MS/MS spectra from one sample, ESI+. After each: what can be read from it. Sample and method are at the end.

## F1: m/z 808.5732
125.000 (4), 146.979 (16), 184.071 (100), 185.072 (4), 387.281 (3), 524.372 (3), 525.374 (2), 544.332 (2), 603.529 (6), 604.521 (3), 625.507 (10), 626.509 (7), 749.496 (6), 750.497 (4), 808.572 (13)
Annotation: Best ion formula, uncertain: C42H83NO11P+. This scan alone may not settle the call. Retention 784 s.

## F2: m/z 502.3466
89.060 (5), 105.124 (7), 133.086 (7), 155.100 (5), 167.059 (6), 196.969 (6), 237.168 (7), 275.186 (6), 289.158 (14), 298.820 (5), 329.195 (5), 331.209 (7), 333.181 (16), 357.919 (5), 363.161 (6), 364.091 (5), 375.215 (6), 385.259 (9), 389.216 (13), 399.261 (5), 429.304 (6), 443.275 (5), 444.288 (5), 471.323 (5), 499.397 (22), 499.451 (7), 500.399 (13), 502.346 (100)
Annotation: Neutral losses: C3H9N to 443.275. Fragments with one fitting formula: 89.060 C4H9O2+. Possible markers: 89.060 (polyethylene glycol unit). Retention 717 s.

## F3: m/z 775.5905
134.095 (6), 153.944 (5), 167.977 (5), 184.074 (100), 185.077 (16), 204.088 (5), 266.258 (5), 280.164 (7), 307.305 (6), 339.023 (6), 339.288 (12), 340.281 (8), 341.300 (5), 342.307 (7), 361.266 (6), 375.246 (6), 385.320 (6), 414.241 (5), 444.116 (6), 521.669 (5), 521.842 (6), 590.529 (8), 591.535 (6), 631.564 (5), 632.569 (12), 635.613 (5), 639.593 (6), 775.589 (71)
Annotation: Likely the lipid PC 34:2 (C42H80NO8P, [M+NH4]+). (p = 0.89). Retention 772 s.
Peak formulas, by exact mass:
  184.074 C5H15NO4P+
  204.088 C8H14NO5+
  339.288 C21H39O3+
  775.589 precursor

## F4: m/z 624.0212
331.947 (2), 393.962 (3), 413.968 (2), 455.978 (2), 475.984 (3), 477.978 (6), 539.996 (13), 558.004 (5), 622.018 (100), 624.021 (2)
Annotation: Likely inorganic or metal-containing ion. (p = 0.80). Retention 781 s.

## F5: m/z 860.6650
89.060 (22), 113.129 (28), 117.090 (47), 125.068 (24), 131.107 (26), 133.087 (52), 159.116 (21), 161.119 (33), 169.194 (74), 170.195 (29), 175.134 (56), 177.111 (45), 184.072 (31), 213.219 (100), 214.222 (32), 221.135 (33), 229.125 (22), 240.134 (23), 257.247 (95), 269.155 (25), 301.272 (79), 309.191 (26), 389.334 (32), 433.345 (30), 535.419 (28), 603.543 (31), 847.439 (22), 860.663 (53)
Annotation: Fragments with one fitting formula: 169.194 C12H25+, 89.060 C4H9O2+. Possible markers: 89.060 (polyethylene glycol unit). Retention 686 s.

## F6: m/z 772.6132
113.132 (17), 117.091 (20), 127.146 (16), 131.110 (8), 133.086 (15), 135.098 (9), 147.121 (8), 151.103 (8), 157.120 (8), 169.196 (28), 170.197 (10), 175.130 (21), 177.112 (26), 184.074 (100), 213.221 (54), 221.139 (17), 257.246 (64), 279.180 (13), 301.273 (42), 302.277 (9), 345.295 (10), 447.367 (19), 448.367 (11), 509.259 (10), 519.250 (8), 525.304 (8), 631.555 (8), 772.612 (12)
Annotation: Fragments with one fitting formula: 169.196 C12H25+, 113.132 C8H17+. Retention 695 s.

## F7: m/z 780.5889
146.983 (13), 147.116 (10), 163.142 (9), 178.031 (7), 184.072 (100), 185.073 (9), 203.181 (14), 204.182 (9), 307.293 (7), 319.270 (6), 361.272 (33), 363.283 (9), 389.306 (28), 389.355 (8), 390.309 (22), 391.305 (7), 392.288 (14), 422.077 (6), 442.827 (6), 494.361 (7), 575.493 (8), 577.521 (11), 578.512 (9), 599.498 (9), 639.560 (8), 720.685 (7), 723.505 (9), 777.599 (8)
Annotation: Ion C45H83NO7P+, likely [M+H]+ of C45H82NO7P; structure open. Class: Glycerophospholipids. (p = 0.76). Retention 775 s.
Peak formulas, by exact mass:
  146.983 C4H4O4P+
  147.116 C11H15+
  184.072 C5H15NO4P+
  361.272 C23H37O3+
  389.306 C25H41O3+
  494.361 C25H53NO6P+
  577.521 C37H69O4+
  578.512 C36H68NO4+

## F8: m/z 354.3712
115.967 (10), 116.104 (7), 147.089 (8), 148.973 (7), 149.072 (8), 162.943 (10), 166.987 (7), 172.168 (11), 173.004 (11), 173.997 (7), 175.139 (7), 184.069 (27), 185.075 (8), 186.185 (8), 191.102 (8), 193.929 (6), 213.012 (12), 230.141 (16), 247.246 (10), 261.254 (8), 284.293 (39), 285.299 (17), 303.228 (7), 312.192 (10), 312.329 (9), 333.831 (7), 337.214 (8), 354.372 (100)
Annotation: Composition C23H48NO+; not identified further. This scan alone may not settle the call. Retention 775 s.

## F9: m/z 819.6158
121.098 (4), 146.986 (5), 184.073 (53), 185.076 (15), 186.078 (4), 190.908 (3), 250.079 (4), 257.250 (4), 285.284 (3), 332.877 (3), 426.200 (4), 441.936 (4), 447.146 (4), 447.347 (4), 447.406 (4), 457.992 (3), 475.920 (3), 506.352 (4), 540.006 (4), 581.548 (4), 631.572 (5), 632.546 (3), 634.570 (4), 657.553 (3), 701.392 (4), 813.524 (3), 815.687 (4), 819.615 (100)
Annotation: Likely the lipid PC 36:2;O (C44H84NO9P, [M+NH4]+). (p = 0.76). Retention 765 s.
Peak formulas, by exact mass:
  121.098 C4H13N2O2+
  146.986 C4H4O4P+
  184.073 C5H15NO4P+
  581.548 C37H73O4+
  631.572 C40H75N2O3+
  819.615 precursor

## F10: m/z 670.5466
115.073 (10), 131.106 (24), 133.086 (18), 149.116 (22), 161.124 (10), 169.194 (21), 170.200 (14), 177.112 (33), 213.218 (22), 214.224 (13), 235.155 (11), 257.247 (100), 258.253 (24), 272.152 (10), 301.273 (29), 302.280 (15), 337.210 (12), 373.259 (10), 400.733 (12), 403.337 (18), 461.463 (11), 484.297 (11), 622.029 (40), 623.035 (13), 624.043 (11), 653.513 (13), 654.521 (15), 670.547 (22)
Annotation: Best ion formula, uncertain: C35H76NO10+. This spectrum alone may not be enough to confirm it. (p = 0.67). Retention 683 s.
Peak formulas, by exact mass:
  131.106 C7H15O2+
  149.116 C7H17O3+
  169.194 C12H25+
  235.155 C11H23O5+
  257.247 C16H33O2+
  272.152 C13H22NO5+
  301.273 C18H37O3+
  670.547 precursor

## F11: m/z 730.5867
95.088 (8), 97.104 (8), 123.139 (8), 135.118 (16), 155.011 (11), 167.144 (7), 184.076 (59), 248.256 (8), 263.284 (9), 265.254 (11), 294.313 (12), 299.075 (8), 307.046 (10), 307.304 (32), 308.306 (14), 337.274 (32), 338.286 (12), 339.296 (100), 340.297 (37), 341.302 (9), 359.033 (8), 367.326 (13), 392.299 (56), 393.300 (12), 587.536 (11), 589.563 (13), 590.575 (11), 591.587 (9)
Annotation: Fragments with one fitting formula: 167.144 C11H19O+, 135.118 C10H15+. Retention 792 s.

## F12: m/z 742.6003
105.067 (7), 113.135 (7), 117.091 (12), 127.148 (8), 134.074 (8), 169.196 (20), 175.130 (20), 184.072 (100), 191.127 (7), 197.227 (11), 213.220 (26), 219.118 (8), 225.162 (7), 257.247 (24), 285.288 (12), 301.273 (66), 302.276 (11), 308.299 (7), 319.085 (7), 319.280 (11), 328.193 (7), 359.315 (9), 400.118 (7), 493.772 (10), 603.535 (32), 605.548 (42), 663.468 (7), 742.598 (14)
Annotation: Fragments with one fitting formula: 169.196 C12H25+, 127.148 C9H19+. Retention 731 s.

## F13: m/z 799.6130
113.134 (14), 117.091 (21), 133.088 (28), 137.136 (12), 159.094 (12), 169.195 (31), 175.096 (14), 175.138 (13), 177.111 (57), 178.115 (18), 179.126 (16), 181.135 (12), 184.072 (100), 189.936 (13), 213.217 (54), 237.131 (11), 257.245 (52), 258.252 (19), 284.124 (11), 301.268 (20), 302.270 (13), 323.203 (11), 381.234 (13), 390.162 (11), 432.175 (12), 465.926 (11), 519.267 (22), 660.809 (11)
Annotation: Fragments with one fitting formula: 169.195 C12H25+, 113.134 C8H17+. Retention 690 s.

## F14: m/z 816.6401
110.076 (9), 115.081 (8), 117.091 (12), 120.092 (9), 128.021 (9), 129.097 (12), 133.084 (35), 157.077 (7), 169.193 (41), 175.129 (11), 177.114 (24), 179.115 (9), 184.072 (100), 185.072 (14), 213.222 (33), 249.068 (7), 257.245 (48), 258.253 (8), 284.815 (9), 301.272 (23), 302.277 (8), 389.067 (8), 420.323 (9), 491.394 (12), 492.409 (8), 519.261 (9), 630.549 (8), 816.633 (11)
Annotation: A weak lead: PC 38:1, C46H90NO8P, [M+H]+. This scan alone may not settle the call. (p = 0.66). Retention 688 s.
Peak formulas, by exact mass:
  117.091 C6H13O2+
  184.072 C5H15NO4P+
  213.222 C14H29O+
  257.245 C16H33O2+
  301.272 C18H37O3+

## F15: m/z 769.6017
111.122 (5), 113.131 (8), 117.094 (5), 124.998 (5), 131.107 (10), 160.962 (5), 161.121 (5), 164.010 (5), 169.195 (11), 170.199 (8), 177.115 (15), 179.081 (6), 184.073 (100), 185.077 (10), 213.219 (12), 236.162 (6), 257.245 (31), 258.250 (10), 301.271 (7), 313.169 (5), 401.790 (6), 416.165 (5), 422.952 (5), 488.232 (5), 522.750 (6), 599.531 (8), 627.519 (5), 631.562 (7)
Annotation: Fragments with one fitting formula: 169.195 C12H25+, 113.131 C8H17+. Retention 720 s.

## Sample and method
Organism or sample type: Homo sapiens
Mass spectrometer: maXis
Preparation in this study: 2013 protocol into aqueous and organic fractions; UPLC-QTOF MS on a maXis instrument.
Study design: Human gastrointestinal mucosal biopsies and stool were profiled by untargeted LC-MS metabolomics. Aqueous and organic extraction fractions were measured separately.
Method: aqueous extract, maXis
Material: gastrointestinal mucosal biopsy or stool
Dataset: Human dataset
